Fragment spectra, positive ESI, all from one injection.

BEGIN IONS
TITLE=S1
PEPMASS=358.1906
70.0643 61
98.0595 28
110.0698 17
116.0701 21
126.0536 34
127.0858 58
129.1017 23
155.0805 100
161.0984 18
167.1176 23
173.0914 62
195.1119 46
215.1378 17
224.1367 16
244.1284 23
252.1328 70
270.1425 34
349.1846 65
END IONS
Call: By mass alone: 173.0914 C7H13N2O3+, 116.0701 C5H10NO2+, 70.0643 C4H8N+. Commonly read as 70.0643 (proline immonium), though other structures fit. No confident formula. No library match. Elutes at 2.6 min.

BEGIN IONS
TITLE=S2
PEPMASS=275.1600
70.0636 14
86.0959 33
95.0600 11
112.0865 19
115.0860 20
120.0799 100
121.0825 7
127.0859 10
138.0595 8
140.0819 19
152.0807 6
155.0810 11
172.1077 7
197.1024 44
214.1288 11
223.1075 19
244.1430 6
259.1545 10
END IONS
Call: By mass alone: 115.0860 C5H11N2O+, 112.0865 C5H10N3+, 95.0600 C5H7N2+, 86.0959 C5H12N+. Commonly read as 86.0959 (leucine or isoleucine immonium), though other structures fit. No confident formula. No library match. Elutes at 2.7 min.

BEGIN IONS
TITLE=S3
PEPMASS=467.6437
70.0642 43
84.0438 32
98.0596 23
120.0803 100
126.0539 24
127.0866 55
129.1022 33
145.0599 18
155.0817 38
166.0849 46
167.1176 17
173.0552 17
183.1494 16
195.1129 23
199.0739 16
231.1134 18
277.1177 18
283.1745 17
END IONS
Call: By mass alone: 173.0552 C6H9N2O4+, 145.0599 C5H9N2O3+, 120.0803 C8H10N+, 84.0438 C4H6NO+, 70.0642 C4H8N+. Commonly read as 120.0803 (phenylalanine immonium), 84.0438 (glutamate or glutamine fragment), 70.0642 (proline immonium), though other structures fit. No confident formula. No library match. Elutes at 2.7 min.

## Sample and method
Organism or sample type: Homo sapiens
Mass spectrometer: maXis
Sample metadata: extract: methanol; material: saliva; time: time point 6
Project: SEED - Saliva Metabolomics
Tags: SEED, Saliva
Accession: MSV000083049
